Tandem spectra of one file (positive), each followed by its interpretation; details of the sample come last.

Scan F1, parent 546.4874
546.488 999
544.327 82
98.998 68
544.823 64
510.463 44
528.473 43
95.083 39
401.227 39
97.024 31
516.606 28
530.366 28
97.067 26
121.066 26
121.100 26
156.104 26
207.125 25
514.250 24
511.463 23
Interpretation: Losses from the precursor: H2O to 528.473, 2 H2O to 510.463. Formula: undetermined. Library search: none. Eluted at 10.4 min.

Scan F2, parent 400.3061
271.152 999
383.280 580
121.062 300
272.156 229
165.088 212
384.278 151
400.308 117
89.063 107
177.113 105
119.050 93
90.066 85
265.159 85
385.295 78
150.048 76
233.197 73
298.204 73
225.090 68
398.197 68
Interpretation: Losses from the precursor: NH3 to 383.280. Tentative composition C22H42NO5+. Estimated probability 0.66. Eluted at 10.5 min.

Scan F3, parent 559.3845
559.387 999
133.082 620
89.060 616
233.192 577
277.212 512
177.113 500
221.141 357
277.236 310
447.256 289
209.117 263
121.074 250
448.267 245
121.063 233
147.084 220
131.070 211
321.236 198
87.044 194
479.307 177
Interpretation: Tentative composition C30H55O9+. A better scan would help confirm this. Eluted at 10.4 min.

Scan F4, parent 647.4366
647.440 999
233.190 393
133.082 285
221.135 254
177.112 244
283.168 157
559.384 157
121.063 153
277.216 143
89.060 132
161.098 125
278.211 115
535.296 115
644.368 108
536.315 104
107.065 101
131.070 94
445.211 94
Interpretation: Tentative composition C34H63O11+. Eluted at 10.5 min.

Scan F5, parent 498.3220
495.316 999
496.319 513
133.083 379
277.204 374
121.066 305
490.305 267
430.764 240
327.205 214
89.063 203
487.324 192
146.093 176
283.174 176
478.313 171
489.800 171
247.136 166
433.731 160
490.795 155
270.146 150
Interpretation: Tentative composition C23H48NO10+. The call may need more than this one scan. Some main peaks are unassigned, so the spectrum may be mixed. Eluted at 10.5 min.

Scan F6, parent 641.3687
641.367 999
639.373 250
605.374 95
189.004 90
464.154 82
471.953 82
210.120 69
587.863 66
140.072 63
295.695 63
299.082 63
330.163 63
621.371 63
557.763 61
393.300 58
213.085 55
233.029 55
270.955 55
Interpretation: Tentative composition C32H58KO10+. Another ion of the same compound would help confirm this. Eluted at 10.5 min.

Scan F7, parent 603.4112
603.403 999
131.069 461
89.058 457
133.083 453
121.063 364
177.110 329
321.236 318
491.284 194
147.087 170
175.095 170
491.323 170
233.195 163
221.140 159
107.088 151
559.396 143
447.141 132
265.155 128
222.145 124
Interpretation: Tentative composition C32H59O10+. A better scan would help confirm this. Eluted at 10.4 min.

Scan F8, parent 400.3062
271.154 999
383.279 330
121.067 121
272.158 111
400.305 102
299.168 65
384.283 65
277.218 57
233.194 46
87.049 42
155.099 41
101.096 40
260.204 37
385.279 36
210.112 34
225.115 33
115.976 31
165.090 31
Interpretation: Losses from the precursor: NH3 to 383.279. Tentatively Triton X-45(n=4), CC(C)(C)CC(C)(C)c1ccc(OCCOCCOCCOCCO)cc1 (C22H38O5, [M+NH4]+). A better scan would help confirm this. Estimated probability 0.55. Eluted at 10.5 min.
Structure candidates for C22H38O5 [M+NH4]+, most likely first: Triton X-45(n=4), CC(C)(C)CC(C)(C)c1ccc(OCCOCCOCCOCCO)cc1 55%; CCCCCC(C)(C)c1ccc(OCCOCCOCCOCCO)cc1 3%; not listed 42%

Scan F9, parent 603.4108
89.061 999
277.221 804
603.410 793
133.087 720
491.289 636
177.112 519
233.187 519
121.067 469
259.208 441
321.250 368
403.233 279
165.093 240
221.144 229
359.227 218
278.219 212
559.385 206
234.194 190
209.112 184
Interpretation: Tentative composition C32H59O10+. A better scan would help confirm this. Eluted at 10.4 min.

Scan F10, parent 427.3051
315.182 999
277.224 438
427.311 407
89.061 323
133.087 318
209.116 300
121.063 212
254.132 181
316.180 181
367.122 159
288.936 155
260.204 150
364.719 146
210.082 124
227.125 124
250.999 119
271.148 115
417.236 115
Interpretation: The ion is C24H43O6+. Another ion of the same compound would help confirm this. Eluted at 10.5 min.

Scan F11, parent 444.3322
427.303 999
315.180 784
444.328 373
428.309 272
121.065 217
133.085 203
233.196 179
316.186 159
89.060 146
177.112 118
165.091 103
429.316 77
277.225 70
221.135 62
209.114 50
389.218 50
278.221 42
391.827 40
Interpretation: Losses from the precursor: NH3 to 427.303. [M+NH4]+ of C24H42O6, probably CC(C)(C)CC(C)(C)c1ccc(OCCOCCOCCOCCOCCO)cc1. Class: Benzene and substituted derivatives. Estimated probability 0.72. Eluted at 10.4 min.
Structure candidates for C24H42O6 [M+NH4]+, most likely first: CC(C)(C)CC(C)(C)c1ccc(OCCOCCOCCOCCOCCO)cc1 72%; CCCCCC(C)(C)c1ccc(OCCOCCOCCOCCOCCO)cc1 5%; not listed 23%

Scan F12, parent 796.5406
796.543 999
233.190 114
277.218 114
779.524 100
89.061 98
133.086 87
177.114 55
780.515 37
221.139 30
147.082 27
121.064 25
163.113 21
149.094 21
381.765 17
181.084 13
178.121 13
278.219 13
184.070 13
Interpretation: The ion is C40H78NO14+. Estimated probability 0.96. Eluted at 10.4 min.

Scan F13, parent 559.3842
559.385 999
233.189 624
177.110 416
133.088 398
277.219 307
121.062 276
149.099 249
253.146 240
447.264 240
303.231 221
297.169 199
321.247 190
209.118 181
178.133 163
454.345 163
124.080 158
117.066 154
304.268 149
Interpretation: Tentative composition C30H55O9+. A better scan would help confirm this. Some main peaks are unassigned, so the spectrum may be mixed. Eluted at 10.4 min.

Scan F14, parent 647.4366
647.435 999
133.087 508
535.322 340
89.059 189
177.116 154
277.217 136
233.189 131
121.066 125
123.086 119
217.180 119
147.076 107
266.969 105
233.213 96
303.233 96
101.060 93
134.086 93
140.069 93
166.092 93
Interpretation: Tentative composition C34H63O11+. A better scan would help confirm this. Eluted at 10.4 min.

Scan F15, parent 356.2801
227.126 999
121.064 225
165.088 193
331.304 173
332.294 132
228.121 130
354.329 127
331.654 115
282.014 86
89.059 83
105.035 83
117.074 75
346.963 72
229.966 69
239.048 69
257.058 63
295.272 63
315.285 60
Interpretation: Tentative composition C20H38NO4+. Estimated probability 0.83. Eluted at 10.5 min.

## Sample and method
MS platform: maXis 4G
Run type: blank
Data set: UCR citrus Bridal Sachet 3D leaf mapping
